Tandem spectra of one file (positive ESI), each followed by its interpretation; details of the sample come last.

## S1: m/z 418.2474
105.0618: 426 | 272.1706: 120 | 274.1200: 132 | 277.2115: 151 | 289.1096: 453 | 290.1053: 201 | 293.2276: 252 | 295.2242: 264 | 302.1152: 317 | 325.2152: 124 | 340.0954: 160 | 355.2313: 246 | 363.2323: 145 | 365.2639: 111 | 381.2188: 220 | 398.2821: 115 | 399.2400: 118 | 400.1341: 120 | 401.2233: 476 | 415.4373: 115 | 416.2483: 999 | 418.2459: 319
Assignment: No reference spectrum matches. No formula scored well. Elutes at 1141 s.

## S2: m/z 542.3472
105.0618: 33 | 111.0413: 48 | 321.2541: 85 | 322.2578: 30 | 339.2673: 189 [C24H35O+] | 340.2699: 41 | 355.2631: 74 [C24H35O2+] | 414.2991: 999 [C26H40NO3+] | 415.3014: 293 | 432.3015: 47
Assignment: Best ion formula, uncertain: C32H48NO6+. (p = 0.58). Elutes at 1155 s.

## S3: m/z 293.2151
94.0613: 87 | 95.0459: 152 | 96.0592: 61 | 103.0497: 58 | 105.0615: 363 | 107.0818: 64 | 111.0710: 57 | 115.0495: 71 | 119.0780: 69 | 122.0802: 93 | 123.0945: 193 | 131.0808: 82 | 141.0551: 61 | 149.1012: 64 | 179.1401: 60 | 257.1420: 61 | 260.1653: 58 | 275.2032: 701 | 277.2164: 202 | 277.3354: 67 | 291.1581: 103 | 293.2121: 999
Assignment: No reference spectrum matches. No formula scored well. Mass differences fit H2O to 275.2032. Small ions: 122.0802 C4H12NO3+. Elutes at 1162 s.

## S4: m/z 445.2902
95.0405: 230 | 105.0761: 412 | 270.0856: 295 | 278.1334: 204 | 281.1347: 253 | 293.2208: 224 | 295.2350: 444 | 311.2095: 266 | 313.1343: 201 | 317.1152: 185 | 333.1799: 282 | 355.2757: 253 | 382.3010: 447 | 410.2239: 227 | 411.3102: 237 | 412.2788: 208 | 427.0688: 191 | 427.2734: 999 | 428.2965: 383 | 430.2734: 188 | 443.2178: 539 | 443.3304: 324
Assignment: Best ion formula, uncertain: C22H41N2O7+. Elutes at 1105 s.

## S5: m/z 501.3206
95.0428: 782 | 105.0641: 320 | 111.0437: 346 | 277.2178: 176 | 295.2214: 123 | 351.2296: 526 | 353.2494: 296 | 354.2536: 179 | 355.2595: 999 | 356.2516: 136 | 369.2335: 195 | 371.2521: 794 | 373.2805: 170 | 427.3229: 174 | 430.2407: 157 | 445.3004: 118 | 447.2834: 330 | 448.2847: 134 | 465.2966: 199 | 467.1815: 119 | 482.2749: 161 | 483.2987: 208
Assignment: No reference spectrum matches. No formula scored well. Mass differences fit C2H2O3 to 427.3229. Elutes at 1134 s.

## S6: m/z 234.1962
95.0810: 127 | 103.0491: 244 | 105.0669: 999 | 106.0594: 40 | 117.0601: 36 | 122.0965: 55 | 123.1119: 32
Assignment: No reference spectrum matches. No formula scored well. Small ions: 122.0965 C8H12N+. Elutes at 1143 s.

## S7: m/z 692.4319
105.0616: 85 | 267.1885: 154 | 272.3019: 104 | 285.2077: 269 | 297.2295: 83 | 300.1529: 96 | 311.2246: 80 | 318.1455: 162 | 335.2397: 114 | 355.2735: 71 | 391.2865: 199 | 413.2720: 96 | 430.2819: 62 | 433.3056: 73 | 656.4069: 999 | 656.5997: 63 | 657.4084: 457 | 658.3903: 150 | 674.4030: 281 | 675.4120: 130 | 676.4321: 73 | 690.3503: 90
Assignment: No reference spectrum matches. No formula scored well. Mass differences fit 2 H2O to 656.4069. Elutes at 1120 s.

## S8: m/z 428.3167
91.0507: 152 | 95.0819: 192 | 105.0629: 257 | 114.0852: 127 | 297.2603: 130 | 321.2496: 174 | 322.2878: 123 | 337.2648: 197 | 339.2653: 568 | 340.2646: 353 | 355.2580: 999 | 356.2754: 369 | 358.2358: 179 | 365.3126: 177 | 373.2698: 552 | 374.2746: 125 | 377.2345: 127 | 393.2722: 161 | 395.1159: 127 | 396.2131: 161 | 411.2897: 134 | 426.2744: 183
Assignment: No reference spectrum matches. No formula scored well. Mass differences fit NH3 to 411.2897. Elutes at 1095 s.

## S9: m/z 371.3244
103.0504: 56 [C3H7N2O2+] | 105.0671: 999 [C3H9N2O2+] | 106.0691: 109 | 122.0932: 85 | 268.2614: 426 | 269.2625: 70
Assignment: Best ion formula, uncertain: C21H43N2O3+. This scan alone may not settle the call. (p = 0.79). Elutes at 1126 s.

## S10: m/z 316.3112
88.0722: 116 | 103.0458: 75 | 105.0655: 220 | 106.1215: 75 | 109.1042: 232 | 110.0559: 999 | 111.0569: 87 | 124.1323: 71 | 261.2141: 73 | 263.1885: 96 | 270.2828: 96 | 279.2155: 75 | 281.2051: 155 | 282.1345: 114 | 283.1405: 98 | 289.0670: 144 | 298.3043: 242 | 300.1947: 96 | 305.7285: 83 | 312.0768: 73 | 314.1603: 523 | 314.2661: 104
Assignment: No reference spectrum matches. No formula scored well. Small ions: 105.0655 C3H9N2O2+. Elutes at 1089 s.

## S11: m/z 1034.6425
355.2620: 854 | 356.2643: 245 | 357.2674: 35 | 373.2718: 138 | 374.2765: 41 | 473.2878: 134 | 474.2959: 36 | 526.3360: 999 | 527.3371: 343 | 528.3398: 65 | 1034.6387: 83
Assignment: Best ion formula, uncertain: C56H92NO16+. Some main peaks are unassigned, so the spectrum may be mixed. Elutes at 1086 s.

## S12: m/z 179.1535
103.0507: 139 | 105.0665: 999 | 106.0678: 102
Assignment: C11H19N2+; most likely C11H18N2 as [M+H]+. No structure assigned. Some main peaks are unassigned, so the spectrum may be mixed. Elutes at 1104 s.

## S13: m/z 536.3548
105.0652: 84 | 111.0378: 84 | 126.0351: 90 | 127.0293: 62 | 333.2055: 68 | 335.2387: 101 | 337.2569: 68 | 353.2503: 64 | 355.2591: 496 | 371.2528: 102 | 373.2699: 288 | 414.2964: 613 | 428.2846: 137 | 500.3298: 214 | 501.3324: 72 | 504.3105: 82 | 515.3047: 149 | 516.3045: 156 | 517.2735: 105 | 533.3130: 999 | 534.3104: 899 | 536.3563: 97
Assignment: Best ion formula, uncertain: C30H50NO7+. This scan alone may not settle the call. Some main peaks are unassigned, so the spectrum may be mixed. Elutes at 1129 s.

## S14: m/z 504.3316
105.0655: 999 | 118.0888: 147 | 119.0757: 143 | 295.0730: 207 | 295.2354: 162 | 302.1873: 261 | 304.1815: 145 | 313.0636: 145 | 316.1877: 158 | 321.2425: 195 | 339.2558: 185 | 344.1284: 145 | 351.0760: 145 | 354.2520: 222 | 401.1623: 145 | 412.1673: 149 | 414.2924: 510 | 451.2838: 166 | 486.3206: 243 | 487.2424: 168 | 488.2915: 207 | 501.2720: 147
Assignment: Ion formula C29H46NO6+; adduct and structure open. This ion alone may not settle the call. Some main peaks are unassigned, so the spectrum may be mixed. Elutes at 1110 s.

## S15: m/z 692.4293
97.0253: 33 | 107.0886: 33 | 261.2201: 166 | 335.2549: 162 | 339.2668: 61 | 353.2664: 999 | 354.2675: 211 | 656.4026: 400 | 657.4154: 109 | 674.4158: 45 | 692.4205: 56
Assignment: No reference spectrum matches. Formula candidates: C40H58N3O7+ (score 0.10, explains 83%). Elutes at 1157 s.

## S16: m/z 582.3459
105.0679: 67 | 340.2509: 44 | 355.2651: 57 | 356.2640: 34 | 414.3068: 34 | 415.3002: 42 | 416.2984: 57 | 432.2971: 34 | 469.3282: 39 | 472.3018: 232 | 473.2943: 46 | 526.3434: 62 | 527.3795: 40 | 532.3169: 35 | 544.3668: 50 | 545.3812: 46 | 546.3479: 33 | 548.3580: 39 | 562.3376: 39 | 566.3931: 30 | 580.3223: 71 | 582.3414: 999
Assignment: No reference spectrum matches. No formula scored well. Mass differences fit HF to 562.3376, H2S to 548.3580. Elutes at 1159 s.

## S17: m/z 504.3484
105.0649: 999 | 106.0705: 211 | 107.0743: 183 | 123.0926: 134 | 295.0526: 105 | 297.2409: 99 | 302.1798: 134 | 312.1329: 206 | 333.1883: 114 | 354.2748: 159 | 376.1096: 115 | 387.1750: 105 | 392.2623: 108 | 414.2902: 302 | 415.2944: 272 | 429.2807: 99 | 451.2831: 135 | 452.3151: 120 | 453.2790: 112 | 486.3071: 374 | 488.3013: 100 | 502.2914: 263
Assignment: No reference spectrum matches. No formula scored well. Small ions: 123.0926 C7H11N2+, 105.0649 C3H9N2O2+. Elutes at 1107 s.

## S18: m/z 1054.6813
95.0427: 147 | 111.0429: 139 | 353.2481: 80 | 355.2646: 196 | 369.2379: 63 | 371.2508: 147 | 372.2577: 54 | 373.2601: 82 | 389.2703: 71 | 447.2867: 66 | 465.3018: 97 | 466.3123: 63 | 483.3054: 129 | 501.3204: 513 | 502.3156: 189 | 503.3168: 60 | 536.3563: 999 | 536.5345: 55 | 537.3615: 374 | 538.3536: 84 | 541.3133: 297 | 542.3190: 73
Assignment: Best ion formula, uncertain: C60H96NO14+. This ion alone may not settle the call. Some main peaks are unassigned, so the spectrum may be mixed. Elutes at 1138 s.

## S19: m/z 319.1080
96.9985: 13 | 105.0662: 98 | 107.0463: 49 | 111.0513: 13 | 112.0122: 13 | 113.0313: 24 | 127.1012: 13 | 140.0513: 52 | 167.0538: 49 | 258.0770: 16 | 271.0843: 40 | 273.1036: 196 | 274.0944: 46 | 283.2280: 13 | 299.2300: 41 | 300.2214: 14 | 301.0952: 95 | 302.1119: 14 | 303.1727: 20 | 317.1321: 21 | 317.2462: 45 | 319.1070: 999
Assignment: C19H15N2O3+; most likely C19H14N2O3 as [M+H]+. No structure assigned. Elutes at 1102 s.

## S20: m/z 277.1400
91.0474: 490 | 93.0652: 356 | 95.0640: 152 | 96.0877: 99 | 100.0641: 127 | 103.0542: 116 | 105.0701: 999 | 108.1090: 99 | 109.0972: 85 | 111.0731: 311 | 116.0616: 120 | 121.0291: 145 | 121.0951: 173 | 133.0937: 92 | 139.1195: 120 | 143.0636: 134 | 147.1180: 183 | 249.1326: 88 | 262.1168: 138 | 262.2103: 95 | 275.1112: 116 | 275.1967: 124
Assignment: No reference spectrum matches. No formula scored well. Small ions: 147.1180 C11H15+, 105.0701 C8H9+. Elutes at 1113 s.

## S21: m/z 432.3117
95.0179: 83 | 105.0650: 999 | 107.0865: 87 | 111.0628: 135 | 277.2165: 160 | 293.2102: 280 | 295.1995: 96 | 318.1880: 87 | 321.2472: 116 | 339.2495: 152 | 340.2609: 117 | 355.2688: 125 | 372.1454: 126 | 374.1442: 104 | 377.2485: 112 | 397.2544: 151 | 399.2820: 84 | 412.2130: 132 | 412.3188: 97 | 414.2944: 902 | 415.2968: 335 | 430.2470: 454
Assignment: Best ion formula, uncertain: C26H42NO4+. Some main peaks are unassigned, so the spectrum may be mixed. Elutes at 1155 s.

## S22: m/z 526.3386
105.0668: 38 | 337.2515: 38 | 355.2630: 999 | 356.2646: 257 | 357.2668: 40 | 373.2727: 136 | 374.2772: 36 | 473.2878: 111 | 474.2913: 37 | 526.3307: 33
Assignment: Ion formula C28H48NO8+; adduct and structure open. Some main peaks are unassigned, so the spectrum may be mixed. Elutes at 1085 s.

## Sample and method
Source: Niallia circulans
Instrument: micrOTOF-Q II
Study design: Marine bacterial isolates were grown in A1 liquid medium and extracted with ethyl acetate for molecular networking. The runs cover different isolates plus a medium control.
Preparation in this study: Cultivation in A1 liquid medium, ethyl acetate extraction, LC-MS on micrOTOF-Q II.
Medium: A1 liquid medium
Extract: ethyl acetate
Material: culture extract
Dataset: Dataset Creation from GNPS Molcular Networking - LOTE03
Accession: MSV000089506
